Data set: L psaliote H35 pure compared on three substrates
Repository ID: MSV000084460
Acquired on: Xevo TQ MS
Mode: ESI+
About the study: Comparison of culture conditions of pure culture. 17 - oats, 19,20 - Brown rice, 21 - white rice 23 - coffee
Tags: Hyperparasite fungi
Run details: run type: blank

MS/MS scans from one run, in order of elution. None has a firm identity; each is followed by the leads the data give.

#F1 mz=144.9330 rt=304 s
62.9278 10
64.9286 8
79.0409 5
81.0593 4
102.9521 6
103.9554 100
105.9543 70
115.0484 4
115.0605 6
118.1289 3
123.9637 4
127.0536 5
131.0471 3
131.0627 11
Likely inorganic or metal-containing ion. (p = 0.80)

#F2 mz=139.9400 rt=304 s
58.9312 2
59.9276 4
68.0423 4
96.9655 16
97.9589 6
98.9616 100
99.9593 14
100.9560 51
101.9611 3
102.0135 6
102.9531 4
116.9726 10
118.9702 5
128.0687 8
Likely inorganic or metal-containing ion. (p = 0.80)

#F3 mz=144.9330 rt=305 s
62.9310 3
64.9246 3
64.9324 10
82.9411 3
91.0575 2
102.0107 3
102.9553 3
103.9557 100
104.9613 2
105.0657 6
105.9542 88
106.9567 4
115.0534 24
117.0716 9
Likely inorganic or metal-containing ion. (p = 0.80)

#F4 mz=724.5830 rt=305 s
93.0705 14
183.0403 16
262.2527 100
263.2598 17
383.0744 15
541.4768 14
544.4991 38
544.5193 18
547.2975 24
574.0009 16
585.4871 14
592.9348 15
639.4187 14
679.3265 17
Losses from the precursor: C6H12O6 to 544.5193.

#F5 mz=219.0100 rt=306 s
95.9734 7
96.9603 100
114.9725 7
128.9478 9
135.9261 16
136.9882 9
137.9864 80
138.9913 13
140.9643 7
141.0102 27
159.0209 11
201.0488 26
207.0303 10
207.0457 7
Likely inorganic or metal-containing ion. (p = 0.80)

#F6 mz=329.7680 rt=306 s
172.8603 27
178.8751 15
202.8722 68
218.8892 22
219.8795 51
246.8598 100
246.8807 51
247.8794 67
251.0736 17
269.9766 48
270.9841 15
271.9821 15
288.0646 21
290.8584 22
Likely inorganic or metal-containing ion. (p = 0.65)

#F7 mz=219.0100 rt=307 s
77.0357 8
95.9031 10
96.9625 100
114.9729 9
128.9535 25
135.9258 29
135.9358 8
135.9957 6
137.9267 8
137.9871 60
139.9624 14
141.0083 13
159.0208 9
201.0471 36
Likely inorganic or metal-containing ion. (p = 0.80)

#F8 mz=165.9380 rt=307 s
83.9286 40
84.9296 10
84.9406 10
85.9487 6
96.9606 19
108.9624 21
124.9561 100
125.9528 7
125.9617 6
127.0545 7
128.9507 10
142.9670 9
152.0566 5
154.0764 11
Likely inorganic or metal-containing ion. (p = 0.80)

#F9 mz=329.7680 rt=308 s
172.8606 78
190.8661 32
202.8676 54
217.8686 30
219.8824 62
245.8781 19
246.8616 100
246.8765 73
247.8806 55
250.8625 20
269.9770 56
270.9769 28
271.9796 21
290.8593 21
Likely inorganic or metal-containing ion. (p = 0.65)

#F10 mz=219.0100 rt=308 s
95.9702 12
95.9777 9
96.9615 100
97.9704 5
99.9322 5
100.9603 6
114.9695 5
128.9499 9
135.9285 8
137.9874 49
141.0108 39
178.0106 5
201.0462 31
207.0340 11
Likely inorganic or metal-containing ion. (p = 0.80)

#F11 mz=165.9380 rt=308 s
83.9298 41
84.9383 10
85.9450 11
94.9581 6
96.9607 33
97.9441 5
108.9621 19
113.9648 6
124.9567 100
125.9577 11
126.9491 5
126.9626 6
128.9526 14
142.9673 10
Likely inorganic or metal-containing ion. (p = 0.80)

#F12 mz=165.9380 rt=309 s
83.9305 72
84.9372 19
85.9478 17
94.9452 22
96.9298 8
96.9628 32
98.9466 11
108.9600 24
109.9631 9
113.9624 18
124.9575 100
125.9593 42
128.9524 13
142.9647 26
Likely inorganic or metal-containing ion. (p = 0.80)

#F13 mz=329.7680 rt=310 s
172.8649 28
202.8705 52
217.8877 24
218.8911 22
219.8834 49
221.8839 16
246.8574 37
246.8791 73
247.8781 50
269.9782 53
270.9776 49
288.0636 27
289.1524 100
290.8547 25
Likely inorganic or metal-containing ion. (p = 0.65)

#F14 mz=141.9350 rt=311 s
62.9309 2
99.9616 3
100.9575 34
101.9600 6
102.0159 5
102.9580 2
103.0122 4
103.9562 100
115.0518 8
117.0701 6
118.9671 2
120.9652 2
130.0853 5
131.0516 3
Likely inorganic or metal-containing ion. (p = 0.80)

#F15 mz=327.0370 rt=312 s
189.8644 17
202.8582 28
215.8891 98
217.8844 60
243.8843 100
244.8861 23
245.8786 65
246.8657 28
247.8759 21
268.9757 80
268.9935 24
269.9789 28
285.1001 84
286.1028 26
Likely inorganic or metal-containing ion. (p = 0.80)

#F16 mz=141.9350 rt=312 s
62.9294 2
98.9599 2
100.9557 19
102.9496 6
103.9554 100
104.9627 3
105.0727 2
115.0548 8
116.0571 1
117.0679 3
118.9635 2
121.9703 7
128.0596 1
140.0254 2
Likely inorganic or metal-containing ion. (p = 0.80)

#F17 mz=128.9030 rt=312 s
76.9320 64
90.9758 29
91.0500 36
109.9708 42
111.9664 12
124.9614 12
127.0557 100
Likely inorganic or metal-containing ion. (p = 0.65)

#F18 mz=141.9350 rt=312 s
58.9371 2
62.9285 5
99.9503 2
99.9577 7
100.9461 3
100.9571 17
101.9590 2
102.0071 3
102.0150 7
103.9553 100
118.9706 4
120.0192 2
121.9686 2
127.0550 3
Likely inorganic or metal-containing ion. (p = 0.80)

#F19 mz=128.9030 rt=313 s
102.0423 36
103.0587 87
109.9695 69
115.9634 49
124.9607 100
Likely inorganic or metal-containing ion. (p = 0.65)

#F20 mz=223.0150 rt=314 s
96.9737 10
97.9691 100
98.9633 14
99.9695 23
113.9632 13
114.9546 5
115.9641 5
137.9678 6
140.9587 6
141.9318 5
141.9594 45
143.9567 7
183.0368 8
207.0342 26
Likely inorganic or metal-containing ion. (p = 0.80)

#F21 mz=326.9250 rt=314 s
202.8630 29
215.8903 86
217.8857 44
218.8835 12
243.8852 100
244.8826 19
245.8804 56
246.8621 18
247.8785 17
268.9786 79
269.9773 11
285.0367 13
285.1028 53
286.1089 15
Likely inorganic or metal-containing ion. (p = 0.80)

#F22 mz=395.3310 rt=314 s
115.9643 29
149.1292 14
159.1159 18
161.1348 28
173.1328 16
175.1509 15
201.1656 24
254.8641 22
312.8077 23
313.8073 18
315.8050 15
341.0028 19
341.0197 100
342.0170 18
Unassigned.

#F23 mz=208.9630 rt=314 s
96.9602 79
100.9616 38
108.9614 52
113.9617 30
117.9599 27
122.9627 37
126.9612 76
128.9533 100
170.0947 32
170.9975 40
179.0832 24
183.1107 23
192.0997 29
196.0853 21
Likely inorganic or metal-containing ion. (p = 0.65)

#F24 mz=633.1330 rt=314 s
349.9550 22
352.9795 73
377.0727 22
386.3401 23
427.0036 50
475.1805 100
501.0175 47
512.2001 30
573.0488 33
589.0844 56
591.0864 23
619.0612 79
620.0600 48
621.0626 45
Losses from the precursor: C3H6 to 591.0864.

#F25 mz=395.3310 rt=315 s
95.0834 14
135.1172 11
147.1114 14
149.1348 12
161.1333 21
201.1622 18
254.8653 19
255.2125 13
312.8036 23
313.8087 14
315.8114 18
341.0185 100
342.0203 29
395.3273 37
Unknown.

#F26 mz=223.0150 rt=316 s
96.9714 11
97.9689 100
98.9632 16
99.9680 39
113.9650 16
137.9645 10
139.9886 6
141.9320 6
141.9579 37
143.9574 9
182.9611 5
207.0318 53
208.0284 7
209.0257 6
Likely inorganic or metal-containing ion. (p = 0.80)

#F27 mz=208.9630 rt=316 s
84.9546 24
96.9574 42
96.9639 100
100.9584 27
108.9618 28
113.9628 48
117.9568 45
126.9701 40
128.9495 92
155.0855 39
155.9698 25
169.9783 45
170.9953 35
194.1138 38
Likely inorganic or metal-containing ion. (p = 0.65)

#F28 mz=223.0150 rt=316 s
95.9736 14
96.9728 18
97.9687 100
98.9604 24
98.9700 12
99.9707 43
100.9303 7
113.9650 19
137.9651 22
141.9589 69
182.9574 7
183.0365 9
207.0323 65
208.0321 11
Likely inorganic or metal-containing ion. (p = 0.80)

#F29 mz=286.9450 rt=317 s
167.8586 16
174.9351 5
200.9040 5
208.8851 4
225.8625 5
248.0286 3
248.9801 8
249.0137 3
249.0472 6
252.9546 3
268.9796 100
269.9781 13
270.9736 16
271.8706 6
Likely inorganic or metal-containing ion. (p = 0.65)
